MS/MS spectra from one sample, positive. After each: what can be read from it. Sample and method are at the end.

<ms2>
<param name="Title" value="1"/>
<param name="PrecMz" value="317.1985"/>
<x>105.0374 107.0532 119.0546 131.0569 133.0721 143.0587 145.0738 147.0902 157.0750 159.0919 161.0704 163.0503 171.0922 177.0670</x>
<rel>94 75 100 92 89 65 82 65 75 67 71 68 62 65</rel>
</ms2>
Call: Fragments with one fitting formula: 171.0922 C11H11N2+. Formula: undetermined. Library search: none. Eluted at 5.0 min.

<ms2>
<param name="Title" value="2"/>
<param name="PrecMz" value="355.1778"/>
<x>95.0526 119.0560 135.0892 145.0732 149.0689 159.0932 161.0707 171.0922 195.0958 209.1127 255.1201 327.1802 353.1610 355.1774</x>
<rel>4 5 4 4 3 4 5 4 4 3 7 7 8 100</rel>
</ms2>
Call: Fragments with one fitting formula: 171.0922 C11H11N2+. Formula: undetermined. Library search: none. Eluted at 4.4 min.

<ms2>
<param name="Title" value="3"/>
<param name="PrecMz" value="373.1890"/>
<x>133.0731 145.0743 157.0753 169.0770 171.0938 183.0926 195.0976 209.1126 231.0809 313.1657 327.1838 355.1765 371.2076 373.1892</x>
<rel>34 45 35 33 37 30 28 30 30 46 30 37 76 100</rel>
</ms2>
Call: Precursor loses CH2O2 to 327.1838. Formula: undetermined. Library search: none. Eluted at 4.4 min.

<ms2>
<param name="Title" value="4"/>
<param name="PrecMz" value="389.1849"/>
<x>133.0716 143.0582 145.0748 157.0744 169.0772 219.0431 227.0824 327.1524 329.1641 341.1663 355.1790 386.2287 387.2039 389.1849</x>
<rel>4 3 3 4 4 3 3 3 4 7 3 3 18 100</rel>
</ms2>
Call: Precursor loses C2H4O2 to 329.1641. Best ion formula, uncertain: C24H25N2O3+. A better scan would help confirm this. Eluted at 4.4 min.

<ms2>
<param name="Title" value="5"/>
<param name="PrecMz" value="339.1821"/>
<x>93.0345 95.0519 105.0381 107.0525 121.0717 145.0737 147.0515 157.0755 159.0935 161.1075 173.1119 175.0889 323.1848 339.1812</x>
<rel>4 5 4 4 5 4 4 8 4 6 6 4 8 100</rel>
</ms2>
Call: Best ion formula, uncertain: C19H23N4O2+. A better scan would help confirm this. Eluted at 4.1 min.

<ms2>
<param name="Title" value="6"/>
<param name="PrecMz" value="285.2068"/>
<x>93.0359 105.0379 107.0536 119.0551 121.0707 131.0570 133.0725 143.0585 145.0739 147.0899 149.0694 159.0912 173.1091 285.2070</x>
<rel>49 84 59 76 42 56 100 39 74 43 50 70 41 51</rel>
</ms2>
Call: Formula: undetermined. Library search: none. Eluted at 4.9 min.

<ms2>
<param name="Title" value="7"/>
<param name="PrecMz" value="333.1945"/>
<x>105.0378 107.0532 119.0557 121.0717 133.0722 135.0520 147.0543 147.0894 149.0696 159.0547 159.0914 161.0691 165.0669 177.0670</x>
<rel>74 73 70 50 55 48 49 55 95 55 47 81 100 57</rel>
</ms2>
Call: Formula: undetermined. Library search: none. Eluted at 4.9 min.

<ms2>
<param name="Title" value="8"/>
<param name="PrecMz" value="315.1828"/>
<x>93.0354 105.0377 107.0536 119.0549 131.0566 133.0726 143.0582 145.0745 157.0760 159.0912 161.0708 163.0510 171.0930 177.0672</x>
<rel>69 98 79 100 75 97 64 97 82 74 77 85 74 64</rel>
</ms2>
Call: Fragments with one fitting formula: 157.0760 C10H9N2+. Formula: undetermined. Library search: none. Eluted at 4.8 min.

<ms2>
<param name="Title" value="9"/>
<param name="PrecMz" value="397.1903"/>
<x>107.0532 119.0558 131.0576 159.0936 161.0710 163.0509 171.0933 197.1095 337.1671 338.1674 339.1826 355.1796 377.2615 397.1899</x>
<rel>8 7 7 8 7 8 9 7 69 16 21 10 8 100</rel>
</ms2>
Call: Precursor loses C2H2O to 355.1796. Formula: undetermined. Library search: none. Eluted at 4.1 min.

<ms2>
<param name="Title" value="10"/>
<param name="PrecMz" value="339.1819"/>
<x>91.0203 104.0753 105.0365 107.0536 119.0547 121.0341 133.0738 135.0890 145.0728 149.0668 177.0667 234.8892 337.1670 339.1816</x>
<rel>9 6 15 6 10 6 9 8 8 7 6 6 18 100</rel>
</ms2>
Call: Best ion formula, uncertain: C18H27O6+. Possibly formed in the source. Eluted at 5.0 min.

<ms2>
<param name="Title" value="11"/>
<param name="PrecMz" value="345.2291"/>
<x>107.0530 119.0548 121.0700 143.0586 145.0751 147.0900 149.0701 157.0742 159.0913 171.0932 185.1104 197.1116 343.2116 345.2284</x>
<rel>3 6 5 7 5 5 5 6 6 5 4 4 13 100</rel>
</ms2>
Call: Formula: undetermined. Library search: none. Eluted at 4.5 min.

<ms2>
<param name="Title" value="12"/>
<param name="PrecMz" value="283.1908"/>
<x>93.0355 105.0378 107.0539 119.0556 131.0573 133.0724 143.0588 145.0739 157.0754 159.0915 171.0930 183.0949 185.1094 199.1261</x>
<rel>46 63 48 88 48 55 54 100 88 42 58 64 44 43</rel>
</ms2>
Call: Fragments with one fitting formula: 157.0754 C10H9N2+. Formula: undetermined. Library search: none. Eluted at 4.9 min.

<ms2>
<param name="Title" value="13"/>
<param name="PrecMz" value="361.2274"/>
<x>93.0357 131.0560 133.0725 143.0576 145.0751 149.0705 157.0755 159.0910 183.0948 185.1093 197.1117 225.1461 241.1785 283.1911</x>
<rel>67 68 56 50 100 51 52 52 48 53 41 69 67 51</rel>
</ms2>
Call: Fragments with one fitting formula: 157.0755 C10H9N2+. Formula: undetermined. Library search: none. Eluted at 5.0 min.

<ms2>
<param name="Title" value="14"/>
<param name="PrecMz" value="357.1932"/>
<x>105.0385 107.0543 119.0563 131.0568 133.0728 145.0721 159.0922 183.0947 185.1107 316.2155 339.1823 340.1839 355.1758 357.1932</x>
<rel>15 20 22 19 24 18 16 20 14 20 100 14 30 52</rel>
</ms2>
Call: Precursor loses H2O to 339.1823. Tentative formulas, best first: C19H25N4O3+ 0.86. If right, neutral C19H24N4O3, [M+H]+. Assuming C19H25N4O3+: fragments: 339.1823 C19H23N4O2+, 145.0721 C4H9N4O2+. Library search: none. Eluted at 4.7 min.

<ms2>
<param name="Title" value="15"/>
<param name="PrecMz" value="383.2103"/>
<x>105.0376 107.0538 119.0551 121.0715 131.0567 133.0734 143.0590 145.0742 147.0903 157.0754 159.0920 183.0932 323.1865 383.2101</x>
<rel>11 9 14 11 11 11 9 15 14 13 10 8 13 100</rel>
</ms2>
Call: Formula: undetermined. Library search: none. Eluted at 4.8 min.

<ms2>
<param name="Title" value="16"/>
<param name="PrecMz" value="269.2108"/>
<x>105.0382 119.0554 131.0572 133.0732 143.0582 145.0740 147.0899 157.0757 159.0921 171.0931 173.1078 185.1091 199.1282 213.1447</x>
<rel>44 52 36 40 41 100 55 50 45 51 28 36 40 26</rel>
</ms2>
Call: Formula: undetermined. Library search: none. Eluted at 4.8 min.

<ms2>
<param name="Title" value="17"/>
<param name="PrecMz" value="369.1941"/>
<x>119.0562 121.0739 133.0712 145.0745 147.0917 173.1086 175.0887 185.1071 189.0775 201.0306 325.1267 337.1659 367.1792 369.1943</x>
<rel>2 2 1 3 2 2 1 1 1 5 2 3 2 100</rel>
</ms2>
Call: Fragments with one fitting formula: 147.0917 C9H11N2+. Formula: undetermined. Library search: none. Eluted at 4.9 min.

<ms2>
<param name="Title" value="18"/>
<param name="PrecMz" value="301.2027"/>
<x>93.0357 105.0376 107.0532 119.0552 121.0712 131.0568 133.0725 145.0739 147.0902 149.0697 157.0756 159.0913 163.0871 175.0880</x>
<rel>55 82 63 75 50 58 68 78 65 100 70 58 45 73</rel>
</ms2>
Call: Fragments with one fitting formula: 157.0756 C10H9N2+. Formula: undetermined. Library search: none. Eluted at 4.7 min.

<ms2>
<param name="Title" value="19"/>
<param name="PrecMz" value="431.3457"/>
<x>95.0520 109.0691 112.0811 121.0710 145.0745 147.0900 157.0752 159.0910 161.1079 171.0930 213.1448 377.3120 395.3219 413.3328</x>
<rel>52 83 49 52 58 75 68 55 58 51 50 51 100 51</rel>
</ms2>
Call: Precursor loses 3 H2O to 377.3120. Fragments with one fitting formula: 161.1079 C10H13N2+. Formula: undetermined. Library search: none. Eluted at 4.9 min.

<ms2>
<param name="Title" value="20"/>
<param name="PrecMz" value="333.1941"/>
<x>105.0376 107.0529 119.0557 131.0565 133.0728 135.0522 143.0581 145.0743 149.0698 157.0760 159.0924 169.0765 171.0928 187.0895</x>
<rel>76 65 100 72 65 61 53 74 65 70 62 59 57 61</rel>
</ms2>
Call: Fragments with one fitting formula: 169.0765 C11H9N2+, 157.0760 C10H9N2+. Formula: undetermined. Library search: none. Eluted at 4.3 min.

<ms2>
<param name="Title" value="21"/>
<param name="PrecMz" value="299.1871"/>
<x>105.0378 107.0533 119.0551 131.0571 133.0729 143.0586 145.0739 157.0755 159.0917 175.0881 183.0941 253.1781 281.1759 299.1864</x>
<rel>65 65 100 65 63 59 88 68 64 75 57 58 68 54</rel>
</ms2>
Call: Precursor loses H2O to 281.1759. Fragments with one fitting formula: 157.0755 C10H9N2+. Formula: undetermined. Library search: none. Eluted at 4.7 min.

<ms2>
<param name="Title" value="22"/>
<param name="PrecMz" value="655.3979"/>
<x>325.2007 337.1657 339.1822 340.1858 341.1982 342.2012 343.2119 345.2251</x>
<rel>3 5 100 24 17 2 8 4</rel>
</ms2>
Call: Ion formula C40H56NaO6+; adduct and structure open. Eluted at 4.5 min.

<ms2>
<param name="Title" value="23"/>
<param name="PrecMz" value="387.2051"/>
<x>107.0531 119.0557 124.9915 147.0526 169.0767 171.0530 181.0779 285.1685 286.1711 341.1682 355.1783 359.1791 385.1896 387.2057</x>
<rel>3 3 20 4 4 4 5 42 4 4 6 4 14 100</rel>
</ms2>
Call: Precursor loses CH4O to 355.1783. Fragments with one fitting formula: 169.0767 C11H9N2+. Formula: undetermined. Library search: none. Eluted at 4.0 min.

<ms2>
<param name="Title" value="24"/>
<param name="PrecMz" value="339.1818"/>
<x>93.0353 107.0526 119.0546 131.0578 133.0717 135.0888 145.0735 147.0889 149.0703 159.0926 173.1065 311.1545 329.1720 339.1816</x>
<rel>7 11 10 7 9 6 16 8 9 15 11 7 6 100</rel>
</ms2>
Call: Best ion formula, uncertain: C19H23N4O2+. A better scan would help confirm this. Eluted at 4.4 min.

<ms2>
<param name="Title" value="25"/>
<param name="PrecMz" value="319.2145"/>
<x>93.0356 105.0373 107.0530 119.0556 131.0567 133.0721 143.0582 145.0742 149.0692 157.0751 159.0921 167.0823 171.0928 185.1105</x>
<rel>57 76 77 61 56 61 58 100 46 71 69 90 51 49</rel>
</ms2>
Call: Formula: undetermined. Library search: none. Eluted at 4.2 min.

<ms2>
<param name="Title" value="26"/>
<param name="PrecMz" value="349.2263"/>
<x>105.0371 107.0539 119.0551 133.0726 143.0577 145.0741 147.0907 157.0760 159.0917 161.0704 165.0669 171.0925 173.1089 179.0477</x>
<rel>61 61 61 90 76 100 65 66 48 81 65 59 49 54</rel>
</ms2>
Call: Fragments with one fitting formula: 157.0760 C10H9N2+. Formula: undetermined. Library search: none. Eluted at 4.9 min.

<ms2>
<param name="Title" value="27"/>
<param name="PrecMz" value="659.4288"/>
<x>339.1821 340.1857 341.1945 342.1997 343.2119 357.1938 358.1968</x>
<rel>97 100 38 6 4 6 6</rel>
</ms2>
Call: Best ion formula, uncertain: C40H60NaO6+. This ion alone may not settle the call. Estimated probability 0.58. Eluted at 4.6 min.

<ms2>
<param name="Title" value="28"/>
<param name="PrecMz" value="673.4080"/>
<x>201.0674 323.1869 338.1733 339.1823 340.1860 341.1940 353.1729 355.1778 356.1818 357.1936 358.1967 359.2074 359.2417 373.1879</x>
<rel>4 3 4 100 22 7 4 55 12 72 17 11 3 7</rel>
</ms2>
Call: Best ion formula, uncertain: C40H58NaO7+. This ion alone may not settle the call. Eluted at 4.7 min.

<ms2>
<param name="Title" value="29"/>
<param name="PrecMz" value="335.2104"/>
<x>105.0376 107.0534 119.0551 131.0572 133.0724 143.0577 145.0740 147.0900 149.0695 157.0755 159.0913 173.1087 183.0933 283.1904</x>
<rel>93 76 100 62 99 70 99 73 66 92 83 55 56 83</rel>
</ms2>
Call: Fragments with one fitting formula: 157.0755 C10H9N2+. Formula: undetermined. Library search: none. Eluted at 4.2 min.

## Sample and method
Sample origin: Sarcophyton trocheliophorum
Instrument: maXis
Preparation in this study: Dried coral extracted with dichloromethane-methanol (1:1); internal standard added; reverse-phase C18 LC, ESI positive, maXis QTOF.
Extract: dichloromethane-methanol (1:1)
Method: C18 reverse phase, ESI positive, maXis
Material: soft coral tissue, dried
Latitude and longitude as deposited: 7.70 N, 134.56 E
Title: Sarcophyton coral samples from Palau
